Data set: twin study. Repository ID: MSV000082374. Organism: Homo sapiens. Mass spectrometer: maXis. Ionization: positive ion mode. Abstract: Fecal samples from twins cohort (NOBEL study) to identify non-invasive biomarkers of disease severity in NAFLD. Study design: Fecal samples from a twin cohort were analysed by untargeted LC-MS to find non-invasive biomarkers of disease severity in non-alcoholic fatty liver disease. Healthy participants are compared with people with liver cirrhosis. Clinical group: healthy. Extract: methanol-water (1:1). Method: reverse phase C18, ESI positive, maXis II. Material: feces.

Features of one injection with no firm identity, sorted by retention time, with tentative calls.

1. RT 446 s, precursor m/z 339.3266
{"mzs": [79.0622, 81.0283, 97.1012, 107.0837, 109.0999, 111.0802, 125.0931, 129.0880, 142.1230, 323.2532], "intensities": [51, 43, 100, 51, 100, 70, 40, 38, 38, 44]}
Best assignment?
Composition C22H43O2+; not identified further. A better scan would help confirm this.

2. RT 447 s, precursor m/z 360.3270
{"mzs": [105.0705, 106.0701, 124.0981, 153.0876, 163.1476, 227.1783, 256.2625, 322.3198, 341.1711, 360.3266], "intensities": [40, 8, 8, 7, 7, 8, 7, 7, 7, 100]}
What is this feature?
Composition C24H42NO+; not identified further.

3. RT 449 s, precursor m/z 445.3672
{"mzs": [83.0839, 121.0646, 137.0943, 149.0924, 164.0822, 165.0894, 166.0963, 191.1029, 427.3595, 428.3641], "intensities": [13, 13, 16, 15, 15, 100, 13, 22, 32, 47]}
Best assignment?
Composition C29H49O3+; not identified further. A better scan would help confirm this.
Fragment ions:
  428.3641 C29H48O2+•
  165.0894 C10H13O2+
  164.0822 C10H12O2+•
  121.0646 C8H9O+

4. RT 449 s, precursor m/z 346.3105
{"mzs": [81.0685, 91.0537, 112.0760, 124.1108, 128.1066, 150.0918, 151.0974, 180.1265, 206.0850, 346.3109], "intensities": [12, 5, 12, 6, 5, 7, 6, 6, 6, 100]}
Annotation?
Best ion formula, uncertain: C23H40NO+.
Fragment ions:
  346.3109 C23H40NO+ (precursor)
  128.1066 C7H14NO+
  124.1108 C8H14N+
  112.0760 C6H10NO+
  91.0537 C7H7+
  81.0685 C6H9+
Structure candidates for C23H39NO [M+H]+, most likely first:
  CC(C)=CCCC(C)=CCNCCCOC1C2CC3CC(C2)CC1C3 0.05
  CCCCN1C(=O)CCC2(C)C3CCC4(C)CCCC4C3C(C)CC12 0.03
  not listed 0.92

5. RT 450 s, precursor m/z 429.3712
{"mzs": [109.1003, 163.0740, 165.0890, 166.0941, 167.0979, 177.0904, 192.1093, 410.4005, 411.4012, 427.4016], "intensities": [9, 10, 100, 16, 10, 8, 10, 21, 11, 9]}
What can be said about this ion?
Composition C29H49O2+; not identified further. Some main peaks are unassigned, so the spectrum may be mixed.

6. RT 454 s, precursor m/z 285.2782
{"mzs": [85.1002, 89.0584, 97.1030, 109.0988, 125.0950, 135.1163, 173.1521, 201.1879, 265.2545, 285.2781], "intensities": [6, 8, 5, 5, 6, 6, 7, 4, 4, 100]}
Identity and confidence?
A weak lead: FA 18:0, C18H36O2, [M+H]+.

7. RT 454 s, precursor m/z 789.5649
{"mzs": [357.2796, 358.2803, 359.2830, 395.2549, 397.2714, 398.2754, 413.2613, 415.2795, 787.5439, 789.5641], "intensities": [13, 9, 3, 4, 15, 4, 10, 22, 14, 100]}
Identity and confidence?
Best ion formula, uncertain: C48H78NaO7+.
Fragment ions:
  789.5641 C48H78NaO7+ (precursor)
  415.2795 C24H40NaO4+
Structure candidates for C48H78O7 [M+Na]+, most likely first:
  CC(CCC(=O)OC1CCC2(C)C(C1)CC(O)C1C2CCC2(C)C(C(C)CCC(=O)O)CCC12)C1CCC2C3C(O)CC4CC(O)CCC4(C)C3CCC12C 0.15
  CC(CCC(=O)O)C1CCC2C3C(O)CC4CC(OC(=O)CCC(C)C5CCC6C7CCC8CC(O)CCC8(C)C7CC(O)C56C)CCC4(C)C3CCC12C 0.06
  not listed 0.79

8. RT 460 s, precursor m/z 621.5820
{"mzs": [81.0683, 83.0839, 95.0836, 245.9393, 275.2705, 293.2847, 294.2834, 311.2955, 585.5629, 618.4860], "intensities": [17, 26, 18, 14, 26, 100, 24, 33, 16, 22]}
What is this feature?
Best ion formula, uncertain: C40H77O4+.

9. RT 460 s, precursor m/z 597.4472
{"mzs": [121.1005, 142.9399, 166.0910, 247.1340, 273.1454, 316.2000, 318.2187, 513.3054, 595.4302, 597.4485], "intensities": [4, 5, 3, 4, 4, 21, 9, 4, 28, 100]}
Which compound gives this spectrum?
Best ion formula, uncertain: C38H61O5+. A better scan would help confirm this.

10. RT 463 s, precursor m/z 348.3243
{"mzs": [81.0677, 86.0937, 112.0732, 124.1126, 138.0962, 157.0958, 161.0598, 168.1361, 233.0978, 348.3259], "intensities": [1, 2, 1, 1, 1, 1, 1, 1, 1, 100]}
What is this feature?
Best ion formula, uncertain: C23H42NO+.

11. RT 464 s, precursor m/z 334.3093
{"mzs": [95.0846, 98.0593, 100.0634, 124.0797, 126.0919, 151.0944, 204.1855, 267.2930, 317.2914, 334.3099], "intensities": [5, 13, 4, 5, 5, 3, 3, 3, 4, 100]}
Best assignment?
Best ion formula, uncertain: C22H40NO+.

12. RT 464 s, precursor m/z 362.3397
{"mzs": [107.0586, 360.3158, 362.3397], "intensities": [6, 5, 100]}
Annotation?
Best ion formula, uncertain: C24H44NO+. A better scan would help confirm this.

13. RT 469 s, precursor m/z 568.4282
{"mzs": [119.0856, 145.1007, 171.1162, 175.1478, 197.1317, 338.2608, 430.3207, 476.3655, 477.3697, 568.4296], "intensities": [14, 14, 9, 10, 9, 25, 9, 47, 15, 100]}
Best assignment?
Fragments with one fitting formula: 171.1162 C13H15+, 145.1007 C11H13+, 119.0856 C9H11+. Formula: undetermined. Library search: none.

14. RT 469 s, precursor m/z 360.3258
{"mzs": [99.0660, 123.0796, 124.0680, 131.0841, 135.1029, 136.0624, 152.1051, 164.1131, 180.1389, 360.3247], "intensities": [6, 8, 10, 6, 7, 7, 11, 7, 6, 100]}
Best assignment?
Fragments with one fitting formula: 131.0841 C10H11+. Formula: undetermined. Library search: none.

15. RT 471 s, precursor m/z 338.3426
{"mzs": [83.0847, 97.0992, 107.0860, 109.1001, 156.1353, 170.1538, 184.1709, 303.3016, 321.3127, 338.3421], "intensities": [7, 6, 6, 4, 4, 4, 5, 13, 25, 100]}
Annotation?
Likely the lipid FA 22:1 amide (C22H43NO, [M+H]+).
Fragment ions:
  338.3421 C22H44NO+ (precursor)
  321.3127 C22H41O+
  303.3016 C22H39+
  170.1538 C10H20NO+
  109.1001 C8H13+
  107.0860 C8H11+
  83.0847 C6H11+
